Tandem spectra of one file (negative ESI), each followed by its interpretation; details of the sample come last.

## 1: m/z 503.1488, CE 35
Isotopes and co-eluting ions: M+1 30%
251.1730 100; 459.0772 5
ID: Formula candidates: C24H27N2O8S-, score 0.26. Eluted at 4385 s.

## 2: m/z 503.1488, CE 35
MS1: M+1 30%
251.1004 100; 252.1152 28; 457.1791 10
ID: Formula candidates: C25H28O9P-, score 0.29. Eluted at 4386 s.

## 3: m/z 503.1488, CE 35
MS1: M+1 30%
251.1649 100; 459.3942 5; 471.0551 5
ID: Formula candidates: C24H27N2O8S-, score 0.19. Eluted at 4387 s.

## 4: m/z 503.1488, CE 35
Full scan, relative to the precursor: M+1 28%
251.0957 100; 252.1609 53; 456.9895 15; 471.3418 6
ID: Formula candidates: C24H27N2O8S-, score 0.27. Eluted at 4390 s.

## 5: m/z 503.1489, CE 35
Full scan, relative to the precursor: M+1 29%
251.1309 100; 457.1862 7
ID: Formula candidates: C24H27N2O8S-, score 0.25. Eluted at 4391 s.

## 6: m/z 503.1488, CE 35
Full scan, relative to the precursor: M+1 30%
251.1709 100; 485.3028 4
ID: Formula candidates: C24H27N2O8S-, score 0.20. Eluted at 4393 s.

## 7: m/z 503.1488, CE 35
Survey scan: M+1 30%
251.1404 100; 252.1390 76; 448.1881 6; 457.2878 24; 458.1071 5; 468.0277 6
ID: Formula candidates: C24H27N2O8S-, score 0.13. Eluted at 4394 s.

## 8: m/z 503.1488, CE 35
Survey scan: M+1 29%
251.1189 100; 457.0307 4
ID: Formula candidates: C24H27N2O8S-, score 0.17. Eluted at 4397 s.

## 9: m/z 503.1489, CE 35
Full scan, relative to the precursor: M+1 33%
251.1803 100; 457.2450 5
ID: Formula candidates: C32H23O6-, score 0.53. Top candidate: [M-H]- of C32H24O6. Eluted at 4401 s.

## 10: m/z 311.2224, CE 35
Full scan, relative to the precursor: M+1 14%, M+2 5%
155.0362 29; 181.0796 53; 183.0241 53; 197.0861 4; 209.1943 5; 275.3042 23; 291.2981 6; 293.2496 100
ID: Tentative composition C18H31O4-. Much of the strong signal is not assigned to this ion. Eluted at 4402 s.

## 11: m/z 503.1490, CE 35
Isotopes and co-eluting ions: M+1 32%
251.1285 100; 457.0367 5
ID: Formula candidates: C32H23O6-, score 0.50. Top candidate: [M-H]- of C32H24O6. Eluted at 4403 s.

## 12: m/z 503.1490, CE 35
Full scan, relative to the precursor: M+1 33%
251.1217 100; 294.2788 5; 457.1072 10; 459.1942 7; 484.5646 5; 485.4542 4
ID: Formula candidates: C24H27N2O8S-, score 0.16. Neutral losses: C2H6O to 457.1072. Eluted at 4405 s.

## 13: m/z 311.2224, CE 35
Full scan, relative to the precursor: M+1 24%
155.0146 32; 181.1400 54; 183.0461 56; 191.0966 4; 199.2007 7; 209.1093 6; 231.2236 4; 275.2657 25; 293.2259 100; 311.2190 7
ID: Tentative composition C18H31O4-. Much of the strong signal is not assigned to this ion. Eluted at 4406 s.

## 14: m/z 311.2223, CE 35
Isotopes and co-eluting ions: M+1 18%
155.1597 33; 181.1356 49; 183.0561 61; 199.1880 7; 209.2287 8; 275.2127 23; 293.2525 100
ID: Tentative composition C18H31O4-. Much of the strong signal is not assigned to this ion. Eluted at 4408 s.

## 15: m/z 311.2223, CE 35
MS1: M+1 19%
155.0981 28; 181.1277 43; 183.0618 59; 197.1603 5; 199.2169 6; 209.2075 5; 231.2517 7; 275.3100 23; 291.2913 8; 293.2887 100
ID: Tentative composition C18H31O4-. A better scan would help confirm this. Much of the strong signal is not assigned to this ion. Eluted at 4410 s.

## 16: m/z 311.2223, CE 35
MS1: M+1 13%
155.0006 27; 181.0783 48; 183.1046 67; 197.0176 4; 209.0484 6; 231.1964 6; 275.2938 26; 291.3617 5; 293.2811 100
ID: Tentative composition C18H31O4-. Much of the strong signal is not assigned to this ion. Eluted at 4412 s.

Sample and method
Listed for the study as a whole: Petroselinum crispum, blank sample
MS platform: LTQ-FT (Thermo Fisher Scientific)
Sample metadata: tissue: shoot; treatment: cultivation shelf grown; organism: Petroselinum crispum; cultivar: Paramount
Study: LC-MS analysis of parsley
